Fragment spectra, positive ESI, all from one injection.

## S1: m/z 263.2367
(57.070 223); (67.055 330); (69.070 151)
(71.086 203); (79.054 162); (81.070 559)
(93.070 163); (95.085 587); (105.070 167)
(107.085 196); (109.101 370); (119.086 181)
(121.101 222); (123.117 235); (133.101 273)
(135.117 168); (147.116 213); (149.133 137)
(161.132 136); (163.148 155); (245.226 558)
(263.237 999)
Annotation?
Ion formula C18H31O+; adduct and structure open. Class: Fatty Acyls. (p = 1.00). tR 432 s.
Fragment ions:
- 57.070 = C4H9+
- 67.055 = C5H7+
- 69.070 = C5H9+
- 71.086 = C5H11+
- 79.054 = C6H7+
- 81.070 = C6H9+
- 93.070 = C7H9+
- 95.085 = C7H11+
- 105.070 = C8H9+
- 107.085 = C8H11+
- 109.101 = C8H13+
- 119.086 = C9H11+
- 121.101 = C9H13+
- 123.117 = C9H15+
- 133.101 = C10H13+
- 135.117 = C10H15+
- 147.116 = C11H15+
- 149.133 = C11H17+
- 161.132 = C12H17+
- 163.148 = C12H19+
- 245.226 = C18H29+ (H2O lost)
- 263.237 = C18H31O+ precursor

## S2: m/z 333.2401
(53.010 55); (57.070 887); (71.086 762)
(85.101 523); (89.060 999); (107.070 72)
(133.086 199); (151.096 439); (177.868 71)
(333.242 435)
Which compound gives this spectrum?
By mass alone: 133.086 C6H13O3+, 107.070 C4H11O3+, 89.060 C4H9O2+, 85.101 C6H13+, 71.086 C5H11+, 57.070 C4H9+. Commonly read as 133.086 (polyethylene glycol unit), 89.060 (polyethylene glycol unit), though other structures fit. tR 436 s.

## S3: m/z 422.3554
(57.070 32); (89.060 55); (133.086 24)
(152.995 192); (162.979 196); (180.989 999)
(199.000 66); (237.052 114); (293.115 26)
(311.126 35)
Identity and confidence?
Ion formula probably C23H49O6+. The selected precursor is its M+1 isotope peak. tR 436 s.

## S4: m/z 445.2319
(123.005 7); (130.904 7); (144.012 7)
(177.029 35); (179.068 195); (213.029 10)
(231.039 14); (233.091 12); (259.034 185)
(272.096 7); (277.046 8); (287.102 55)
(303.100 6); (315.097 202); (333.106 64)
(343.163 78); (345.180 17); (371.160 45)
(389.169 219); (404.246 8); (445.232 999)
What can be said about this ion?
[M+Na]+ of C20H39O7P; best candidate, uncertain: dibutyl 2-dibutoxyphosphorylbutanedioate, CCCCOC(=O)CC(C(=O)OCCCC)P(=O)(OCCCC)OCCCC. Class: Organic phosphonic acids and derivatives. (p = 0.54). tR 438 s.
Fragment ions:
- 177.029 = C4H11NaO4P+
- 179.068 = C8H12NaO3+
- 213.029 = C7H11NaO4P+
- 231.039 = C7H13NaO5P+
- 233.091 = C8H19NaO4P+
- 259.034 = C8H13NaO6P+
- 287.102 = C11H21NaO5P+
- 315.097 = C12H21NaO6P+
- 333.106 = C12H23NaO7P+
- 343.163 = C15H29NaO5P+
- 345.180 = C15H31NaO5P+
- 371.160 = C16H29NaO6P+ (C4H10O lost)
- 389.169 = C16H31NaO7P+ (C4H8 lost)
- 445.232 = C20H39NaO7P+ precursor
Ranked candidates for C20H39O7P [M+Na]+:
- 0.54 dibutyl 2-dibutoxyphosphorylbutanedioate, CCCCOC(=O)CC(C(=O)OCCCC)P(=O)(OCCCC)OCCCC
- 0.06 CC(C)COC(=O)CC(C(=O)OCC(C)C)P(=O)(OCC(C)C)OCC(C)C (in silico)
- 0.40 something else

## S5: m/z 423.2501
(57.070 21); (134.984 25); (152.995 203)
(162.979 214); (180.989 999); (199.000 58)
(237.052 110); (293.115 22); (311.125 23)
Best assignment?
[M+H]+ of C20H39O7P; best candidate, uncertain: dibutyl 2-dibutoxyphosphorylbutanedioate, CCCCOC(=O)CC(C(=O)OCCCC)P(=O)(OCCCC)OCCCC. Class: Organic phosphonic acids and derivatives. (p = 0.63). tR 438 s.
Fragment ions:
- 152.995 = C3H6O5P+
- 162.979 = C4H4O5P+
- 180.989 = C4H6O6P+
- 199.000 = C4H8O7P+
- 237.052 = C8H14O6P+
Ranked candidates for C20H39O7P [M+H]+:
- 0.63 dibutyl 2-dibutoxyphosphorylbutanedioate, CCCCOC(=O)CC(C(=O)OCCCC)P(=O)(OCCCC)OCCCC
- 0.37 something else

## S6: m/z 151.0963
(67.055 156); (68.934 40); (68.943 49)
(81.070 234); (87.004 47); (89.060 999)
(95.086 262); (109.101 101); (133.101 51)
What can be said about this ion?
[M+H]+ of C6H14O4; best candidate, uncertain: Triethylene glycol, OCCOCCOCCO. (p = 0.61). tR 438 s.
Fragment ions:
- 67.055 = C5H7+ (CH8O4 lost)
- 89.060 = C4H9O2+ (C2H6O2 lost)
Ranked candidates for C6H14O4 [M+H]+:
- 0.61 Triethylene glycol, OCCOCCOCCO
- 0.39 something else

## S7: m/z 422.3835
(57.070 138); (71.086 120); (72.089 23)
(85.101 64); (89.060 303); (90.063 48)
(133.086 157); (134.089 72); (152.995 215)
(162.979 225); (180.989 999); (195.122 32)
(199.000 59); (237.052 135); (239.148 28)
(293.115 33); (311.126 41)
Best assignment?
Ion formula probably C23H52NO5+. Much of the strong signal is not assigned to this ion. tR 439 s.

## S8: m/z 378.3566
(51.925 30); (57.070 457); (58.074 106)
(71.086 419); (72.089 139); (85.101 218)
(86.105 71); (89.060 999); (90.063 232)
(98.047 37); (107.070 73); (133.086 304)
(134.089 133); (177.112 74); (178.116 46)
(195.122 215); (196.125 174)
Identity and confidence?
[M+NH4]+ of C21H44O4; a weak lead is 2-[2-(2-pentadecoxyethoxy)ethoxy]ethanol, CCCCCCCCCCCCCCCOCCOCCOCCO or something close to it. (p = 0.52). tR 440 s.
Fragment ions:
- 57.070 = C4H9+
- 71.086 = C5H11+
- 85.101 = C6H13+
- 107.070 = C4H11O3+
Ranked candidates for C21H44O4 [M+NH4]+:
- 0.52 2-[2-(2-pentadecoxyethoxy)ethoxy]ethanol, CCCCCCCCCCCCCCCOCCOCCOCCO
- 0.48 something else

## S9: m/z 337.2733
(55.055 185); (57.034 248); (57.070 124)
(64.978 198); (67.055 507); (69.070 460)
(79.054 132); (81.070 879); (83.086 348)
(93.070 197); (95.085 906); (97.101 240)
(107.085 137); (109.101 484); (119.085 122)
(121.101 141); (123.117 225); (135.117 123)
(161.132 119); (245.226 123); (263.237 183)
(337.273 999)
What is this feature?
Probably MG 18:2, C21H38O4, as [M+H-H2O]+. (p = 0.70). tR 441 s.
Fragment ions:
- 55.055 = C4H7+
- 57.034 = C3H5O+
- 57.070 = C4H9+
- 67.055 = C5H7+
- 69.070 = C5H9+
- 79.054 = C6H7+
- 81.070 = C6H9+
- 83.086 = C6H11+
- 93.070 = C7H9+
- 95.085 = C7H11+
- 97.101 = C7H13+
- 107.085 = C8H11+
- 109.101 = C8H13+
- 119.085 = C9H11+
- 121.101 = C9H13+
- 123.117 = C9H15+
- 135.117 = C10H15+
- 161.132 = C12H17+
- 245.226 = C18H29+ (C3H8O3 lost)
- 263.237 = C18H31O+ (C3H6O2 lost)
- 337.273 = C21H37O3+ precursor

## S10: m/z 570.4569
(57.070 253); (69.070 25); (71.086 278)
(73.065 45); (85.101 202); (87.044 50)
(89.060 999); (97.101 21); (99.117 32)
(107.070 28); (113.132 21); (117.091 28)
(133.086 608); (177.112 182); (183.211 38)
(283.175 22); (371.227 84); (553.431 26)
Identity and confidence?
[M+NH4]+ of C29H60O9; a weak lead is CCCCCCCCCCCCCOCCOCCOCCOCCOCCOCCOCCOCCO or something close to it. Class: Organooxygen compounds. (p = 0.52). tR 441 s.
Fragment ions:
- 57.070 = C4H9+
- 71.086 = C5H11+
- 73.065 = C4H9O+
- 85.101 = C6H13+
- 87.044 = C4H7O2+
- 89.060 = C4H9O2+
- 133.086 = C6H13O3+
- 177.112 = C8H17O4+
- 371.227 = C16H35O9+
Ranked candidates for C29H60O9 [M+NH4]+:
- 0.41 CCCCCCCCCCCCCOCCOCCOCCOCCOCCOCCOCCOCCO
- 0.10 CC(C)CCCCCCCCCCOCCOCCOCCOCCOCCOCCOCCOCCO
- 0.49 something else

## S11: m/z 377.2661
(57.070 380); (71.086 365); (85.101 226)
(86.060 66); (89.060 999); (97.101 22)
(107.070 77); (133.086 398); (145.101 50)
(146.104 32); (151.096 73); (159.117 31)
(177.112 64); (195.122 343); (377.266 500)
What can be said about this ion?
Probably MG 18:2, C21H38O4, as [M+Na]+. This ion alone may not settle the call. (p = 0.77). tR 443 s.
Fragment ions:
- 57.070 = C4H9+
- 71.086 = C5H11+
- 85.101 = C6H13+
- 107.070 = C4H11O3+
- 145.101 = C11H13+
- 151.096 = C6H15O4+
- 377.266 = C21H38NaO4+ precursor

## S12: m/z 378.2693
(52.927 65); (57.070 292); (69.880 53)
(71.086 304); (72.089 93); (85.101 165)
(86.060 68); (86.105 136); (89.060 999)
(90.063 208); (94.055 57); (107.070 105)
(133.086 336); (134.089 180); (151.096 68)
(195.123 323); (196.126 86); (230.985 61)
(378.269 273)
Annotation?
By mass alone: 151.096 C6H15O4+, 133.086 C6H13O3+, 107.070 C4H11O3+, 89.060 C4H9O2+, 86.060 C4H8NO+, 85.101 C6H13+, 71.086 C5H11+, 57.070 C4H9+. Commonly read as 133.086 (polyethylene glycol unit), 89.060 (polyethylene glycol unit), though other structures fit. tR 443 s.

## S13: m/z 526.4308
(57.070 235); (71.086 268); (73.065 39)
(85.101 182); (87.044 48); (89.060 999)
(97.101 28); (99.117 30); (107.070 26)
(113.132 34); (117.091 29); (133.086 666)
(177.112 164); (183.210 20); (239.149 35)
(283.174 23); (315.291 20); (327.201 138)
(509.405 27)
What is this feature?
[M+NH4]+ of C27H56O8; a weak lead is CCCCCCCCCCCCCOCCOCCOCCOCCOCCOCCOCCO or something close to it. Class: Organooxygen compounds. (p = 0.69). tR 444 s.
Fragment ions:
- 57.070 = C4H9+
- 71.086 = C5H11+
- 85.101 = C6H13+
- 87.044 = C4H7O2+
- 327.201 = C14H31O8+
Ranked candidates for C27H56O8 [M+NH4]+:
- 0.69 CCCCCCCCCCCCCOCCOCCOCCOCCOCCOCCOCCO
- 0.04 CC(C)CCCCCCCCCCOCCOCCOCCOCCOCCOCCOCCO
- 0.27 something else

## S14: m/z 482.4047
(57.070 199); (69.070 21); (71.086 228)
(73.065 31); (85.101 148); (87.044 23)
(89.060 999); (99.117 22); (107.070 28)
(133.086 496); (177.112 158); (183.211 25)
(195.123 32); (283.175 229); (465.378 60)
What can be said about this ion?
Ion C25H56NO7+, likely [M+NH4]+ of C25H52O7; structure open. Class: Organooxygen compounds. (p = 0.89). tR 445 s.
Fragment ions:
- 57.070 = C4H9+
- 71.086 = C5H11+
- 85.101 = C6H13+
- 283.175 = C12H27O7+
- 465.378 = C25H53O7+ (NH3 lost)
Ranked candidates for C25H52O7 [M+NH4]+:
- 0.28 CCCCCCCCCCCCCOCCOCCOCCOCCOCCOCCO
- 0.06 CCCCCCCCCCCC(C)OCCOCCOCCOCCOCCOCCO (in silico)
- 0.66 something else

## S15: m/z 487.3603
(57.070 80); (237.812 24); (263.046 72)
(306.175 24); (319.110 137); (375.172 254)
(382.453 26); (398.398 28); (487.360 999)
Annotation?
Ion formula C25H52NaO7+; adduct and structure open. This ion alone may not settle the call. tR 447 s.

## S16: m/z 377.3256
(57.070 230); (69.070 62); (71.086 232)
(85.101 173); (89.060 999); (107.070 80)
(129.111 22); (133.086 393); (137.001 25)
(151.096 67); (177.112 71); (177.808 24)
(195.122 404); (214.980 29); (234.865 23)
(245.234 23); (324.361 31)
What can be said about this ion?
[M+H]+ of C21H44O5; a weak lead is 2-[2-[2-(2-tridecoxyethoxy)ethoxy]ethoxy]ethanol, CCCCCCCCCCCCCOCCOCCOCCOCCO or something close to it. Class: Organooxygen compounds. (p = 0.58). tR 449 s.
Fragment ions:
- 57.070 = C4H9+
- 69.070 = C5H9+
- 71.086 = C5H11+
- 85.101 = C6H13+
- 107.070 = C4H11O3+
- 151.096 = C6H15O4+
- 195.122 = C8H19O5+
Ranked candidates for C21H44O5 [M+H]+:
- 0.58 2-[2-[2-(2-tridecoxyethoxy)ethoxy]ethoxy]ethanol, CCCCCCCCCCCCCOCCOCCOCCOCCO
- 0.42 something else

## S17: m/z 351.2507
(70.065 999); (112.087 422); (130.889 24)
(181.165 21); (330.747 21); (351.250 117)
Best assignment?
Candidate ion formulas, none certain: C17H31N6O2+ (score 0.13, explains 67%). By mass alone: 112.087 C5H10N3+, 70.065 C4H8N+. Commonly read as 70.065 (proline immonium), though other structures fit. tR 453 s.

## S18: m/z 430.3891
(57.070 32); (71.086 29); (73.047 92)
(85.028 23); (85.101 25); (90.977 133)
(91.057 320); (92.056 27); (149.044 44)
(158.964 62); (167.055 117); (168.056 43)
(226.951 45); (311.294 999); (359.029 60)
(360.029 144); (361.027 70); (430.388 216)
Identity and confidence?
Ion formula probably C25H52NO4+. (p = 0.79). tR 453 s.
Fragment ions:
- 311.294 = C20H39O2+
- 430.388 = C25H52NO4+ precursor

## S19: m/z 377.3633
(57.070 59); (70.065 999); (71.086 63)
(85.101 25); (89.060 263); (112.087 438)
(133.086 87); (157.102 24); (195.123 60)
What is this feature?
Candidate ion formulas, none certain: C23H45N4+ (score 0.40, explains 61%). By mass alone: 133.086 C6H13O3+, 112.087 C5H10N3+, 89.060 C4H9O2+, 71.086 C5H11+, 70.065 C4H8N+, 57.070 C4H9+. Commonly read as 89.060 (polyethylene glycol unit), 70.065 (proline immonium), though other structures fit. tR 455 s.

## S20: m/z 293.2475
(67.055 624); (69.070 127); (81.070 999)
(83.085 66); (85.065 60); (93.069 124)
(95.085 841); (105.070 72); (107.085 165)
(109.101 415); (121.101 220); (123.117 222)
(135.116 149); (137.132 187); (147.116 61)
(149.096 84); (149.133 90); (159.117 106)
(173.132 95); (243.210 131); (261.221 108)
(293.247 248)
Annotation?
Tentatively the lipid FA 18:3 methyl ester (C19H32O2, [M+H]+). (p = 0.58). tR 458 s.
Fragment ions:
- 67.055 = C5H7+
- 69.070 = C5H9+
- 81.070 = C6H9+
- 83.085 = C6H11+
- 85.065 = C5H9O+
- 93.069 = C7H9+
- 95.085 = C7H11+
- 105.070 = C8H9+
- 107.085 = C8H11+
- 109.101 = C8H13+
- 121.101 = C9H13+
- 123.117 = C9H15+
- 135.116 = C10H15+
- 137.132 = C10H17+
- 147.116 = C11H15+
- 149.096 = C10H13O+
- 149.133 = C11H17+
- 159.117 = C12H15+
- 243.210 = C18H27+ (CH6O2 lost)
- 261.221 = C18H29O+ (CH4O lost)
- 293.247 = C19H33O2+ precursor

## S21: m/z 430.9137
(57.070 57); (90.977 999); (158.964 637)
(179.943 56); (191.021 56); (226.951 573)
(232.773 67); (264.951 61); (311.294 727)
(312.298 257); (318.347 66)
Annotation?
Probably not a sample metabolite as such: salt cluster ion, C6H6O12Na7+. (p = 0.84). tR 459 s.

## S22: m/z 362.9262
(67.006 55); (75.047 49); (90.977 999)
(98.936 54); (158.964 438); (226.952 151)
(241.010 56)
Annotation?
Probably not a sample metabolite as such: salt cluster ion, C5H5O10Na6+. (p = 0.94). tR 459 s.

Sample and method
Instrument: Q Exactive
Method: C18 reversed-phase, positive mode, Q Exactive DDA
Run type: pooled QC
Title: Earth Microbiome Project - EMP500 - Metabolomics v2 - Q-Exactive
